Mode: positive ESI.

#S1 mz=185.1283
83.086; 3.8 C6H11+ / 86.024; 6.2 C3H4NO2+ loss of C6H13N / 95.060; 6.8 C5H7N2+ loss of C4H10O2 / 97.076; 1.8 C5H9N2+ loss of C4H8O2 / 98.024; 2.1 C4H4NO2+ loss of C5H13N / 98.975; 2.0 / 107.060; 2.9 C6H7N2+ loss of C3H10O2 / 109.076; 1.4 C6H9N2+ loss of C3H8O2 / 111.055; 2.3 C5H7N2O+ loss of C4H10O / 112.076; 13.6 C6H10NO+ loss of C3H7NO / 116.986; 1.7 / 119.019; 2.9 / 121.076; 5.0 C7H9N2+ loss of C2H8O2 / 123.055; 1.7 C6H7N2O+ loss of C3H10O / 123.092; 1.5 C7H11N2+ loss of C2H6O2 / 123.117; 9.5 / 124.039; 1.7 / 125.060; 3.5 C7H9O2+ loss of C2H8N2 / 125.071; 4.7 C6H9N2O+ loss of C3H8O / 131.019; 1.8 / 137.070; 3.9 C7H9N2O+ loss of C2H8O / 139.086; 5.9 C7H11N2O+ loss of C2H6O / 141.065; 4.1 C6H9N2O2+ loss of C3H8 / 141.102; 5.0 C7H13N2O+ loss of C2H4O / 149.071; 9.8 / 149.107; 2.9 C9H13N2+ loss of 2 H2O / 153.054; 6.7 / 153.066; 4.6 / 154.062; 2.4 / 157.034; 1.6 / 157.097; 2.2 C7H13N2O2+ loss of C2H4 / 167.081; 10.9 / 167.118; 13.3 C9H15N2O+ loss of H2O / 168.102; 5.5 C9H14NO2+ loss of NH3 / 168.138; 3.4 / 185.128; 100.0 C9H17N2O2+ precursor
Interpretation: Likely formula C9H16N2O2 ([M+H]+, ion C9H17N2O2+). Confidence 0.84. tR 0.4 min.

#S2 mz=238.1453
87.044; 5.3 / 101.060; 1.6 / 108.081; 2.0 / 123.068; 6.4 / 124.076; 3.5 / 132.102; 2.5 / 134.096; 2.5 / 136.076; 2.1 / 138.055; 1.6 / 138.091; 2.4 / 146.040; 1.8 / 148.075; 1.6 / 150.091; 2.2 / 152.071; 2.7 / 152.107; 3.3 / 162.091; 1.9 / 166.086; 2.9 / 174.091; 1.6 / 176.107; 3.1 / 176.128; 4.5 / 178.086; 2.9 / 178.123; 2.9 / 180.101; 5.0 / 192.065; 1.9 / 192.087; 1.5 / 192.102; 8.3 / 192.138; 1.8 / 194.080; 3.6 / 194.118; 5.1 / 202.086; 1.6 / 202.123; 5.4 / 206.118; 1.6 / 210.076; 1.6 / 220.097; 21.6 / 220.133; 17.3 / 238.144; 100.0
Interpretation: Low-mass fragments fit 152.107 C9H14NO+, 152.071 C8H10NO2+, 150.091 C9H12NO+, 138.091 C8H12NO+, 138.055 C7H8NO2+, 136.076 C8H10NO+, 134.096 C9H12N+, 132.102 C6H14NO2+, 124.076 C7H10NO+, 108.081 C7H10N+, 101.060 C5H9O2+, 87.044 C4H7O2+. tR 0.5 min.

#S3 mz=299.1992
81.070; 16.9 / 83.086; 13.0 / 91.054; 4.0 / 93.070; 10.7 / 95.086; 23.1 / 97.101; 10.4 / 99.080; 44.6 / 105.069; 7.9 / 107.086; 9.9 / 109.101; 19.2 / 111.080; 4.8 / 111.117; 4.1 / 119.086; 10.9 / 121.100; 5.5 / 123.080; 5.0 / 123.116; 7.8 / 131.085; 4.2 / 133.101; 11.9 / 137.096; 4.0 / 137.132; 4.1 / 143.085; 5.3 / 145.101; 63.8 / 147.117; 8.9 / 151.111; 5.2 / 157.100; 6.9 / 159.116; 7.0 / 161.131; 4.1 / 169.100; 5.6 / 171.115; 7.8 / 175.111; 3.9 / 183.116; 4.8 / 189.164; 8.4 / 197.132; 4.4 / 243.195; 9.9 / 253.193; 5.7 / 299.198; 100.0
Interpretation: Ranked ion formulas (unconfirmed): C20H27O2+, score 0.76. Under C20H27O2+: fragment formulas: 197.132 C15H17+, 189.164 C14H21+, 183.116 C14H15+, 175.111 C12H15O+, 169.100 C13H13+, 161.131 C12H17+, 159.116 C12H15+, 157.100 C12H13+, 151.111 C10H15O+, 147.117 C11H15+, 145.101 C11H13+, 143.085 C11H11+, 137.132 C10H17+, 137.096 C9H13O+, 133.101 C10H13+, 131.085 C10H11+, 123.116 C9H15+, 123.080 C8H11O+, 121.100 C9H13+, 119.086 C9H11+, 111.117 C8H15+, 111.080 C7H11O+, 109.101 C8H13+, 107.086 C8H11+, 105.069 C8H9+, 99.080 C6H11O+, 97.101 C7H13+, 95.086 C7H11+, 93.070 C7H9+, 91.054 C7H7+, 83.086 C6H11+, 81.070 C6H9+. tR 4.9 min.

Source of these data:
Source given for the study: Homo sapiens
Mass spectrometer: Q Exactive
Extract: ethanol
Material: surface swab
Setting: house
Title: Homechem LCMS data
Keywords: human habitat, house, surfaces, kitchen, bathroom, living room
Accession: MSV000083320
